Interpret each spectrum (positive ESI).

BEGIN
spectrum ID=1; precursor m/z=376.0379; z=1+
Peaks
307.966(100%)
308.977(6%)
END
[M+H]+ of C15H16Cl3N3O2, probably Prochloraz, CCCN(CCOc1c(Cl)cc(Cl)cc1Cl)C(=O)n1ccnc1. This scan alone may not settle the call. (p = 0.83). It comes off at 1716 s. Energy setting: 35.
Candidates for C15H16Cl3N3O2 [M+H]+, with the chance of each: Prochloraz, CCCN(CCOc1c(Cl)cc(Cl)cc1Cl)C(=O)n1ccnc1 0.83; none of these 0.17
Fragment ions: m/z 308.977 C14H8Cl3N2+

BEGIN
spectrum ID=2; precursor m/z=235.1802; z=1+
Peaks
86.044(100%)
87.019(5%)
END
Tentative composition C14H23N2O+. Much of the strong signal is not assigned to this ion. It comes off at 1704 s. Energy setting: 35.

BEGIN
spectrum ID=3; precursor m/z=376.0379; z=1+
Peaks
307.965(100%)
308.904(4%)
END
[M+H]+ of C15H16Cl3N3O2; a weak lead is Prochloraz, CCCN(CCOc1c(Cl)cc(Cl)cc1Cl)C(=O)n1ccnc1 or something close to it. (p = 0.66). It comes off at 1712 s. Energy setting: 35.
Candidates for C15H16Cl3N3O2 [M+H]+, with the chance of each: Prochloraz, CCCN(CCOc1c(Cl)cc(Cl)cc1Cl)C(=O)n1ccnc1 0.47; none of these 0.53

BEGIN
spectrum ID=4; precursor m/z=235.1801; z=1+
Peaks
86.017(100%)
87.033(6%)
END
Tentative composition C14H23N2O+. Much of the strong signal is not assigned to this ion. It comes off at 1707 s. Energy setting: 35.

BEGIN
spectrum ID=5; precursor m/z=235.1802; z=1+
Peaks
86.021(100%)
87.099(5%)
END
Tentative composition C14H23N2O+. Much of the strong signal is not assigned to this ion. It comes off at 1709 s. Energy setting: 35.

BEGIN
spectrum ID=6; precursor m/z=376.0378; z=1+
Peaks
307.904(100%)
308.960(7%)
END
Tentative composition C15H17Cl3N3O2+. This scan alone may not settle the call. Much of the strong signal is not assigned to this ion. It comes off at 1707 s. Energy setting: 35.

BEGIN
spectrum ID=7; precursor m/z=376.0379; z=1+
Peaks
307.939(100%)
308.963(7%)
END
Tentative composition C15H17Cl3N3O2+. This scan alone may not settle the call. Much of the strong signal is not assigned to this ion. It comes off at 1709 s. Energy setting: 35.

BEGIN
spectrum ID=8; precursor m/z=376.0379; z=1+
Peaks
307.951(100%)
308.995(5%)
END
Tentative composition C15H17Cl3N3O2+. This scan alone may not settle the call. Much of the strong signal is not assigned to this ion. It comes off at 1717 s. Energy setting: 35.

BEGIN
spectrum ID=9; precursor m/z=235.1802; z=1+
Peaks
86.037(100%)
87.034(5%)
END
Tentative composition C14H23N2O+. Much of the strong signal is not assigned to this ion. It comes off at 1717 s. Energy setting: 35.

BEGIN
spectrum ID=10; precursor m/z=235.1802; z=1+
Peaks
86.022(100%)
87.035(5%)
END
Tentative composition C14H23N2O+. Much of the strong signal is not assigned to this ion. It comes off at 1714 s. Energy setting: 35.

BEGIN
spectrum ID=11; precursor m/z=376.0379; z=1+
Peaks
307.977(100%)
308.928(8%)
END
[M+H]+ of C15H16Cl3N3O2; best candidate, uncertain: Prochloraz, CCCN(CCOc1c(Cl)cc(Cl)cc1Cl)C(=O)n1ccnc1. This scan alone may not settle the call. (p = 0.69). It comes off at 1705 s. Energy setting: 35.
Candidates for C15H16Cl3N3O2 [M+H]+, with the chance of each: Prochloraz, CCCN(CCOc1c(Cl)cc(Cl)cc1Cl)C(=O)n1ccnc1 0.69; none of these 0.31
Fragment ions: m/z 307.977 C10H9Cl3N3O2+

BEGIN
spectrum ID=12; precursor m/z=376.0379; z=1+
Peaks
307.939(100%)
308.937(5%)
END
Tentative composition C15H17Cl3N3O2+. This scan alone may not settle the call. Much of the strong signal is not assigned to this ion. It comes off at 1714 s. Energy setting: 35.

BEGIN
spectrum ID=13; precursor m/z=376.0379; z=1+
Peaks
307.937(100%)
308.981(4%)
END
Tentative composition C15H17Cl3N3O2+. This scan alone may not settle the call. Much of the strong signal is not assigned to this ion. It comes off at 1711 s. Energy setting: 35.

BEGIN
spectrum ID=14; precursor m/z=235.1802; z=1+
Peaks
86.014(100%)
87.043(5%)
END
Tentative composition C14H23N2O+. (p = 0.61). It comes off at 1712 s. Energy setting: 35.

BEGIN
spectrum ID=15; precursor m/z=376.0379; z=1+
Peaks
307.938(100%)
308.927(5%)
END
The ion is C15H17Cl3N3O2+. This scan alone may not settle the call. Much of the strong signal is not assigned to this ion. It comes off at 1704 s. Energy setting: 35.

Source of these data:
Study organism: Cucurbita maxima
Mass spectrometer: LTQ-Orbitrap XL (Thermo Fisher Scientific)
Run details: tissue: fruit; organism: Cucurbita maxima; isolate: KDRI2022_SE67_CM0001; treatment: raw
Study: LC-MS analysis of boiled squash
